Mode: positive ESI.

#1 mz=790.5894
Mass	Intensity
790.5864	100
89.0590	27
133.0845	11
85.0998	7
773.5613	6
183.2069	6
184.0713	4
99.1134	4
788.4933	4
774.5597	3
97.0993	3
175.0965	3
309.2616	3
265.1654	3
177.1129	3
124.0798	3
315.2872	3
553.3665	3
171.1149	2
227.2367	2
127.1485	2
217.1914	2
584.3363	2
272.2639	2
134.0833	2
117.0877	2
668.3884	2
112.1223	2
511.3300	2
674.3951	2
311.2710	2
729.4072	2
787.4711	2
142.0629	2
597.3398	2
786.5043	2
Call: C39H84NO14+; most likely C39H80O14 as [M+NH4]+. No structure assigned. Likely class: Organooxygen compounds. Confidence 0.74. Retention time: 415 s.
Peak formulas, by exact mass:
- m/z 89.0590 C4H9O2+
- m/z 127.1485 C9H19+
- m/z 133.0845 C6H13O3+
- m/z 175.0965 C8H15O4+
- m/z 184.0713 C9H12O4+•
- m/z 227.2367 C15H31O+
- m/z 265.1654 C15H23NO3+•
- m/z 311.2710 C23H35+
- m/z 315.2872 C19H39O3+
- m/z 773.5613 C39H81O14+ (loss of NH3)
- m/z 790.5864 C39H84NO14+ (precursor)
Candidates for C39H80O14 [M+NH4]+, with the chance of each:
- CCCCCCCCCCCCCOCCOCCOCCOCCOCCOCCOCCOCCOCCOCCOCCOCCOCCO 39%
- not listed 61%

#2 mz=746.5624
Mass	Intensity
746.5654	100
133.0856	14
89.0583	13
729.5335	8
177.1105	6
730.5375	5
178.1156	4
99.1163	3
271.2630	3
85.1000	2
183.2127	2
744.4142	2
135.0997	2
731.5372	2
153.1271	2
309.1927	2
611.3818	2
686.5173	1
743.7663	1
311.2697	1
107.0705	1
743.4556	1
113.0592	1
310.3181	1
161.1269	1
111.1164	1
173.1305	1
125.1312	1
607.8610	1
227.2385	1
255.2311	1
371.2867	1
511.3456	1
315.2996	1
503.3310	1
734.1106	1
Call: Mass differences fit NH3 to 729.5335. Low-mass fragments fit 153.1271 C10H17O+, 133.0856 C6H13O3+, 113.0592 C6H9O2+, 111.1164 C8H15+, 99.1163 C7H15+. Often a marker: 133.0856 (polyethylene glycol unit); isomers are possible. No confident formula. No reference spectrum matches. Retention time: 416 s.

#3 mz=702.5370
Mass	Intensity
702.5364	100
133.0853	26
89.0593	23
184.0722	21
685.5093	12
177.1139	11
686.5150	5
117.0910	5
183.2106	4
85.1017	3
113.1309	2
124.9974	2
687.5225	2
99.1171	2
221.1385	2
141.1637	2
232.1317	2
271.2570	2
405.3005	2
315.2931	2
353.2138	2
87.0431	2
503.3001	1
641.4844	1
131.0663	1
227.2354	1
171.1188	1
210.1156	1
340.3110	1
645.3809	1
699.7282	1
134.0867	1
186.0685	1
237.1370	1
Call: Mass differences fit NH3 to 685.5093. Low-mass fragments fit 141.1637 C10H21+, 133.0853 C6H13O3+, 117.0910 C6H13O2+, 89.0593 C4H9O2+. Often a marker: 133.0853 (polyethylene glycol unit), 89.0593 (polyethylene glycol unit); isomers are possible. No confident formula. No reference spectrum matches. Retention time: 417 s.

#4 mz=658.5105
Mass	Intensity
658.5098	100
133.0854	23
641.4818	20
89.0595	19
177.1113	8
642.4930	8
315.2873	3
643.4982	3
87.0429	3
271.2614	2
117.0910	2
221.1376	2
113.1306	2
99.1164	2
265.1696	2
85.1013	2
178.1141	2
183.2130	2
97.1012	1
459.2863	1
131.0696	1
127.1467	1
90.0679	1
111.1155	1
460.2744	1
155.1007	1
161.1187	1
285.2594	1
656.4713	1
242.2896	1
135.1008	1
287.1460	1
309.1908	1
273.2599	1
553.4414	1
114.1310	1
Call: [M+NH4]+ of C33H68O11; a weak lead is C13-Alcohol-10-ethoxylate, CCCCCCCCCCCCCOCCOCCOCCOCCOCCOCCOCCOCCOCCOCCO or something close to it. Likely class: Organooxygen compounds. Confidence 0.52. Retention time: 417 s.
Peak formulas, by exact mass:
- m/z 85.1013 C6H13+
- m/z 87.0429 C4H7O2+
- m/z 89.0595 C4H9O2+
- m/z 97.1012 C7H13+
- m/z 99.1164 C7H15+
- m/z 111.1155 C8H15+
- m/z 117.0910 C6H13O2+
- m/z 127.1467 C9H19+
- m/z 131.0696 C6H11O3+
- m/z 133.0854 C6H13O3+
- m/z 177.1113 C8H17O4+
- m/z 221.1376 C10H21O5+
- m/z 271.2614 C17H35O2+
- m/z 315.2873 C19H39O3+
- m/z 460.2744 C19H42NO11+ (loss of C14H30)
- m/z 641.4818 C33H69O11+ (loss of NH3)
- m/z 658.5098 C33H72NO11+ (precursor)
Candidates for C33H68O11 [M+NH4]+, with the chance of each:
- C13-Alcohol-10-ethoxylate, CCCCCCCCCCCCCOCCOCCOCCOCCOCCOCCOCCOCCOCCOCCO 40%
- CC(C)CCCCCCCCCCOCCOCCOCCOCCOCCOCCOCCOCCOCCOCCO 7%
- not listed 53%

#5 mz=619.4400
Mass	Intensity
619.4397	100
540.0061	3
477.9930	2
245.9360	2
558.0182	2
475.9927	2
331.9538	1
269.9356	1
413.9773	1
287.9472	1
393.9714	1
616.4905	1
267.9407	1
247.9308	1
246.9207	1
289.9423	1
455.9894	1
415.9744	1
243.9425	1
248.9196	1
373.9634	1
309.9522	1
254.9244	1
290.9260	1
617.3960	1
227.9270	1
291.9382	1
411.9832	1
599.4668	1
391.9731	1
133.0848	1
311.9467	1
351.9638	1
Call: Tentative composition C31H64NaO10+. This ion alone may not settle the call. Retention time: 417 s.

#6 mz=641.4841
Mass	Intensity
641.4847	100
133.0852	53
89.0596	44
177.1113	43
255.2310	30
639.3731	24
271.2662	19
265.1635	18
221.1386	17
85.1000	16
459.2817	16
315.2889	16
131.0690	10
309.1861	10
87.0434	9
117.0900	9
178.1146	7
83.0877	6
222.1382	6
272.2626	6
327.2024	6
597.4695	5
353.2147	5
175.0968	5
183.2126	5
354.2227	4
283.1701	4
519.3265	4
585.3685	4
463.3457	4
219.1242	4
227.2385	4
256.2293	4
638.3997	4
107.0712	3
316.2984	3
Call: Tentative composition C33H69O11+. Likely class: Organooxygen compounds. Confidence 0.62. Retention time: 418 s.
Peak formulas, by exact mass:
- m/z 85.1000 C6H13+
- m/z 87.0434 C4H7O2+
- m/z 89.0596 C4H9O2+
- m/z 117.0900 C6H13O2+
- m/z 131.0690 C6H11O3+
- m/z 133.0852 C6H13O3+
- m/z 177.1113 C8H17O4+
- m/z 255.2310 C16H31O2+
- m/z 265.1635 C12H25O6+
- m/z 315.2889 C19H39O3+
- m/z 353.2147 C16H33O8+
- m/z 641.4847 C33H69O11+ (precursor)
Candidates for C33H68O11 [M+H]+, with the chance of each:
- C13-Alcohol-10-ethoxylate, CCCCCCCCCCCCCOCCOCCOCCOCCOCCOCCOCCOCCOCCOCCO 17%
- CCCCCCCCCCOCC(C)OCC(C)OCC(C)OCCOCCOCCOCCOCCOCCOCCO 4%
- not listed 79%

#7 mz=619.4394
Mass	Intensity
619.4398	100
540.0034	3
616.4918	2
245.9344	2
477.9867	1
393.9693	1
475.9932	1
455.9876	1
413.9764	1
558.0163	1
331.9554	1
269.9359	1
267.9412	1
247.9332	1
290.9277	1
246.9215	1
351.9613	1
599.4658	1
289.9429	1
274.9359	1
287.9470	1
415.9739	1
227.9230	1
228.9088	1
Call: Tentative composition C31H64NaO10+. This ion alone may not settle the call. Retention time: 418 s.

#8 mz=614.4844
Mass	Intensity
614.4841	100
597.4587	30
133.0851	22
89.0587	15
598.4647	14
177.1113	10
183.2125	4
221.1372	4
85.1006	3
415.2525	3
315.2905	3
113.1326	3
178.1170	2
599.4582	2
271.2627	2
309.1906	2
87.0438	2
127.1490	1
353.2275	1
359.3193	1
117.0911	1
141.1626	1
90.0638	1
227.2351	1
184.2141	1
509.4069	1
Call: The ion is C31H68NO10+. Likely class: Organooxygen compounds. Confidence 0.98. Retention time: 418 s.
Peak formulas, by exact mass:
- m/z 85.1006 C6H13+
- m/z 87.0438 C4H7O2+
- m/z 89.0587 C4H9O2+
- m/z 113.1326 C8H17+
- m/z 117.0911 C6H13O2+
- m/z 133.0851 C6H13O3+
- m/z 177.1113 C8H17O4+
- m/z 221.1372 C10H21O5+
- m/z 271.2627 C17H35O2+
- m/z 309.1906 C14H29O7+
- m/z 415.2525 C18H39O10+ (loss of C13H29N)
- m/z 614.4841 C31H68NO10+ (precursor)

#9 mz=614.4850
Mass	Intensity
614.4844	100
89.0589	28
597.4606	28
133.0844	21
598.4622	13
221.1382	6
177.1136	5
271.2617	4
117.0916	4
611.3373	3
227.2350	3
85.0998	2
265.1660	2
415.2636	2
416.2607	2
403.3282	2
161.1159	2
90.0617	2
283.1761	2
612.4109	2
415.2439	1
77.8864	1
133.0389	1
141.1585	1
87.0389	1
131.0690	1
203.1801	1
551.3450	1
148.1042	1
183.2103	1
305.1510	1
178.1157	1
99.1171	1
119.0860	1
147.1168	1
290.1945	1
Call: The ion is C31H68NO10+. This scan alone may not settle the call. Retention time: 419 s.

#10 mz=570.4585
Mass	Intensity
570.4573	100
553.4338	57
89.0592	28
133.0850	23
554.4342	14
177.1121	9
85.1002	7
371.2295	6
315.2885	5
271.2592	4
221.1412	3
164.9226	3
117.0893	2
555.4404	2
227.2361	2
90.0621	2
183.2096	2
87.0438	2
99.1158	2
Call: C29H64NO9+; most likely C29H60O9 as [M+NH4]+. No structure assigned. Retention time: 420 s.

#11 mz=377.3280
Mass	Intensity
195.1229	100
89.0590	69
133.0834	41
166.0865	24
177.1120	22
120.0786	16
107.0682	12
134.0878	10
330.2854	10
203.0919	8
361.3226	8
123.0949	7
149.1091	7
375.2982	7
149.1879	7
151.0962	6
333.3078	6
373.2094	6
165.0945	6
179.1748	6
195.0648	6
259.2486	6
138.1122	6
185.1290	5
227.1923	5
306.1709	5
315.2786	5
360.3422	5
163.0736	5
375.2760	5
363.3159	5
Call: Low-mass fragments fit 151.0962 C6H15O4+, 89.0590 C4H9O2+. Often a marker: 89.0590 (polyethylene glycol unit); isomers are possible. No confident formula. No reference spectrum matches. Retention time: 422 s.

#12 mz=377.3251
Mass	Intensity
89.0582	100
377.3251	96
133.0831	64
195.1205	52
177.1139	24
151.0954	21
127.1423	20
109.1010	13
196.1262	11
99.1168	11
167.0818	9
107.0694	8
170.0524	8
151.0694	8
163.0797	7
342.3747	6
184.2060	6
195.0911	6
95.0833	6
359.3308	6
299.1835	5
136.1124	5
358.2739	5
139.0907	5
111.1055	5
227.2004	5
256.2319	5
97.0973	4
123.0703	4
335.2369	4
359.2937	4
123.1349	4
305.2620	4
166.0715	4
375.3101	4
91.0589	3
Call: Tentative composition C21H45O5+. This scan alone may not settle the call. Retention time: 423 s.

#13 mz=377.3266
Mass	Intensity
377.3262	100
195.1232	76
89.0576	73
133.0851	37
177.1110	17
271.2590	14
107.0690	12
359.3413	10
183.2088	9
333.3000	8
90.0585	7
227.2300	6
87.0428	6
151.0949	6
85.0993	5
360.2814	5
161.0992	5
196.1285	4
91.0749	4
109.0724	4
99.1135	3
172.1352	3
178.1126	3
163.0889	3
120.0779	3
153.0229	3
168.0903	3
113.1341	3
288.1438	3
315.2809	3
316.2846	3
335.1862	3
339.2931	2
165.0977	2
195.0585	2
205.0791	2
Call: Tentative composition C21H45O5+. This scan alone may not settle the call. Retention time: 424 s.

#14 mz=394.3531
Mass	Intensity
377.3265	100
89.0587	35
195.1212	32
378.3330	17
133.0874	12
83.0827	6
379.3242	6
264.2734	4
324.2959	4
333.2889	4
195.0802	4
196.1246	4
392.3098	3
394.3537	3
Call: C21H48NO5+; most likely C21H44O5 as [M+NH4]+. No structure assigned. Retention time: 424 s.

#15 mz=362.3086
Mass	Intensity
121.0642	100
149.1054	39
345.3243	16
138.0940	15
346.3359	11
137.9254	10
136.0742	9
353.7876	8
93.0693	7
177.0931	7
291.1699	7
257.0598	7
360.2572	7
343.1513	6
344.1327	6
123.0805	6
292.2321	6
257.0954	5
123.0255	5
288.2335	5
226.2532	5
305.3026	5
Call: Low-mass fragments fit 123.0805 C8H11O+, 121.0642 C8H9O+, 93.0693 C7H9+. No confident formula. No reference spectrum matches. Retention time: 427 s.

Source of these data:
Organism or sample type: Homo sapiens
Instrument: maXis impact HD
Study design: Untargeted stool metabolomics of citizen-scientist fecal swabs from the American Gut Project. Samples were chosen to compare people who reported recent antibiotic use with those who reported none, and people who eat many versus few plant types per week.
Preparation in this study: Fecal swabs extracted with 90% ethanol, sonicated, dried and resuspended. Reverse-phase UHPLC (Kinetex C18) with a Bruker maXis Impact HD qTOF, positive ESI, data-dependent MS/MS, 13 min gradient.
Extract: 90% ethanol-water
Material: stool (fecal swab)
Method: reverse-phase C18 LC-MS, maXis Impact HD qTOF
Title: American Gut Phase 1 - Metabolomics
Tags: human, stool, fecal, metabolome
MassIVE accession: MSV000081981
